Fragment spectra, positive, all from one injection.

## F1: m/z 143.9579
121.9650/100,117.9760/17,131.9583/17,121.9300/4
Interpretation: Likely inorganic or metal-containing ion. Eluted at 10.4 min.

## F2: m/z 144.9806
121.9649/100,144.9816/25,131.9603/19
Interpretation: Likely inorganic or metal-containing ion. Eluted at 10.3 min.

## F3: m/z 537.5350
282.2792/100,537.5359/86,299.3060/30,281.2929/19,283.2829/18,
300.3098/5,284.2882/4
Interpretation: [M+H]+ of C34H68N2O2; a weak lead is N-[2-(hexadecanoylamino)ethyl]hexadecanamide, CCCCCCCCCCCCCCCC(=O)NCCNC(=O)CCCCCCCCCCCCCCC or something close to it. This scan alone may not settle the call. Eluted at 10.4 min.
Ranked candidates for C34H68N2O2 [M+H]+: 63% N-[2-(hexadecanoylamino)ethyl]hexadecanamide, CCCCCCCCCCCCCCCC(=O)NCCNC(=O)CCCCCCCCCCCCCCC | 37% none of these
Fragment ions: 281.2929 C18H37N2+ | 282.2792 C18H36NO+ | 299.3060 C18H39N2O+ | 537.5359 C34H69N2O2+ precursor

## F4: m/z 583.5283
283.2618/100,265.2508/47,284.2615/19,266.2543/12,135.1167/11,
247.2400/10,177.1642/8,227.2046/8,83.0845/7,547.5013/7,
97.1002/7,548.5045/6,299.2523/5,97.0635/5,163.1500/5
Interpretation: Likely formula C36H70O5 ([M+H]+, ion C36H71O5+). Eluted at 9.6 min.
Ranked candidates for C36H70O5 [M+H]+: 6% 12-(12-hydroxyoctadecanoyloxy)octadecanoic acid, CCCCCCC(O)CCCCCCCCCCC(=O)OC(CCCCCC)CCCCCCCCCCC(=O)O | 5% 12-(7-hydroxyoctadecanoyloxy)octadecanoic acid, CCCCCCCCCCCC(O)CCCCCC(=O)OC(CCCCCC)CCCCCCCCCCC(=O)O | 3% 2-(2-hexadecanoyloxyethoxy)ethyl hexadecanoate, CCCCCCCCCCCCCCCC(=O)OCCOCCOC(=O)CCCCCCCCCCCCCCC | 86% none of these
Fragment ions: 83.0845 C6H11+ | 97.1002 C7H13+ | 135.1167 C10H15+ | 177.1642 C13H21+ | 265.2508 C18H33O+ | 283.2618 C18H35O2+

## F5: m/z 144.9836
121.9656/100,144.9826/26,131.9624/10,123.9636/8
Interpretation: Likely inorganic or metal-containing ion. Eluted at 10.1 min.

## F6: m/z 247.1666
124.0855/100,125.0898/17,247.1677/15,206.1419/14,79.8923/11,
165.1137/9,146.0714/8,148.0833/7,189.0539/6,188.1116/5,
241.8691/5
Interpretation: Ion formula probably C12H19N6+. This scan alone may not settle the call. Eluted at 9.6 min.

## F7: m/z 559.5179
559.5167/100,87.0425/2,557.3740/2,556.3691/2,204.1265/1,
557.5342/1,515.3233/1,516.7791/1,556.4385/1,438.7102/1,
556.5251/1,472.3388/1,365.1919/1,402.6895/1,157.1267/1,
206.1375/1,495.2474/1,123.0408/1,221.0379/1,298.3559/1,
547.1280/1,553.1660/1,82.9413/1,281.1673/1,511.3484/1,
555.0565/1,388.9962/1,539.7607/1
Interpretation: Ion formula probably C34H68N2NaO2+. This ion alone may not settle the call. Eluted at 10.4 min.

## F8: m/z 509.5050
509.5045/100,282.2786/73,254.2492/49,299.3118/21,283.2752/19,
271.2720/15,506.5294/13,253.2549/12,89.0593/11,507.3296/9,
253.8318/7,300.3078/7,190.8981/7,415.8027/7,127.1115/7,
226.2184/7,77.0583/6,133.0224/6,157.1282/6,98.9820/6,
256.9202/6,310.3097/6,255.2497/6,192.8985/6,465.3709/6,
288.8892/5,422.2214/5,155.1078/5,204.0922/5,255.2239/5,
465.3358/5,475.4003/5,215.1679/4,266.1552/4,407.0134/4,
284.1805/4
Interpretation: Ion formula probably C32H65N2O2+. This scan alone may not settle the call. Eluted at 9.7 min.

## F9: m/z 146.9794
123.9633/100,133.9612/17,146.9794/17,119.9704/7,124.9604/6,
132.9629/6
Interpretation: Likely inorganic or metal-containing ion. Eluted at 9.9 min.

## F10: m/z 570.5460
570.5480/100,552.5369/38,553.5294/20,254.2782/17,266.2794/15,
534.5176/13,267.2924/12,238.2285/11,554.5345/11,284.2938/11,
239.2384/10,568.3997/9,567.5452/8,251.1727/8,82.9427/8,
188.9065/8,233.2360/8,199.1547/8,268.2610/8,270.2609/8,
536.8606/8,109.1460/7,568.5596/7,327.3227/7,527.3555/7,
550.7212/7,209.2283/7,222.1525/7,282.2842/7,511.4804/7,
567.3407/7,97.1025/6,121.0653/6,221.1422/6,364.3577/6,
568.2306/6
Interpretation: Ion formula probably C35H72NO4+. Eluted at 9.7 min.

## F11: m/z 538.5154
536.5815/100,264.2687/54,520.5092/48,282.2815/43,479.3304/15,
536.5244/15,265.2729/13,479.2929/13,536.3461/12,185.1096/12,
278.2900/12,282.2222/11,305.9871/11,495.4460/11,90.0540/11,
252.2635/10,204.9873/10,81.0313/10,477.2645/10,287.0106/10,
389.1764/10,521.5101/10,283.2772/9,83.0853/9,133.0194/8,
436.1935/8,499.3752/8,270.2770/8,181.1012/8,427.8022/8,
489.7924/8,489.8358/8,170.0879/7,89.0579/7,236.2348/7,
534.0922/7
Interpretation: Composition C34H68NO3+; not identified further. This scan alone may not settle the call. Eluted at 9.9 min.

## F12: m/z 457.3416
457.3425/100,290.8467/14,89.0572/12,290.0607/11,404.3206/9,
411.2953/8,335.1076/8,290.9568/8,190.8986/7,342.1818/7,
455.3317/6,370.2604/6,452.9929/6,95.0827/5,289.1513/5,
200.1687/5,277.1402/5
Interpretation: Ion formula probably C28H45N2O3+. This scan alone may not settle the call. Eluted at 9.5 min.

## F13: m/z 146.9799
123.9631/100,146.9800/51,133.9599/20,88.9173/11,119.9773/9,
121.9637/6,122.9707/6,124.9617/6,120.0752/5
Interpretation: Likely inorganic or metal-containing ion. Eluted at 10.4 min.

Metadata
Sample origin: Homo sapiens
Mass spectrometer: maXis impact HD
Method: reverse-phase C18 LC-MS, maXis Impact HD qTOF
Material: stool (fecal swab)
Extract: 90% ethanol-water
Data set: American Gut Phase 1 - Metabolomics
